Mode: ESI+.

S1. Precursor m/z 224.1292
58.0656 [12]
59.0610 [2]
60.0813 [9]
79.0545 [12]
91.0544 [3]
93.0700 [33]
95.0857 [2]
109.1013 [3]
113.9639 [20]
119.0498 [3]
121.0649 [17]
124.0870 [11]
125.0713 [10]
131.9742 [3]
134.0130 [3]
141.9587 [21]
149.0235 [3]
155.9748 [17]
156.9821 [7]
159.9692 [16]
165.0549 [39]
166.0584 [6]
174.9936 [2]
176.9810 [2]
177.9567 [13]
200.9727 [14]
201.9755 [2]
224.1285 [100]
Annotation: Ion formula probably C12H18NO3+. Retention time: 4.5 min.

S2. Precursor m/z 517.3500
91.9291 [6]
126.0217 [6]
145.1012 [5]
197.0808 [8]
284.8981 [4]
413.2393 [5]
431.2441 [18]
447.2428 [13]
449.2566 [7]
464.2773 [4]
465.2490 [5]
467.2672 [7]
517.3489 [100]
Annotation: Ion formula C29H50NaO6+; adduct and structure open. Another ion of the same compound would help confirm this. Retention time: 4.6 min.

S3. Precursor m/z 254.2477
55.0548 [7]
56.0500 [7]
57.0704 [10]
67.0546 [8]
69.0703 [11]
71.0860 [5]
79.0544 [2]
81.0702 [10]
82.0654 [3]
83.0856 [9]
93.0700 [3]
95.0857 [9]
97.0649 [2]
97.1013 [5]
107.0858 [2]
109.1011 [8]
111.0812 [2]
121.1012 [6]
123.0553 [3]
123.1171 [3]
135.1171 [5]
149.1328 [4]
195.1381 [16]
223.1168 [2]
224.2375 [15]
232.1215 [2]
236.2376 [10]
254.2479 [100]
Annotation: Ion formula C16H32NO+; adduct and structure open. Possibly formed in the source. Retention time: 4.6 min.
Peak assignments: 55.0548 C4H7+ | 56.0500 C3H6N+ | 57.0704 C4H9+ | 67.0546 C5H7+ | 69.0703 C5H9+ | 71.0860 C5H11+ | 79.0544 C6H7+ | 81.0702 C6H9+ | 82.0654 C5H8N+ | 83.0856 C6H11+ | 93.0700 C7H9+ | 95.0857 C7H11+ | 97.0649 C6H9O+ | 97.1013 C7H13+ | 107.0858 C8H11+ | 109.1011 C8H13+ | 111.0812 C7H11O+ | 121.1012 C9H13+ | 123.1171 C9H15+ | 135.1171 C10H15+ | 224.2375 C15H30N+ | 236.2376 C16H30N+ | 254.2479 C16H32NO+ precursor

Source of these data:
Source: Mus musculus
MS platform: Q Exactive
Preparation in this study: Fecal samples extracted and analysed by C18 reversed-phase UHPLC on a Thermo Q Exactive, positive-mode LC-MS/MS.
Latitude and longitude as deposited: 42.06 N, 87.67 W
Treatment: sleep disruption
Medium: high-fat diet
Method: C18 RP UHPLC, Q Exactive, positive mode
Time: before sleep disruption
Strain: C57BL/6N
Material: feces
Title: ONR MouseStudy
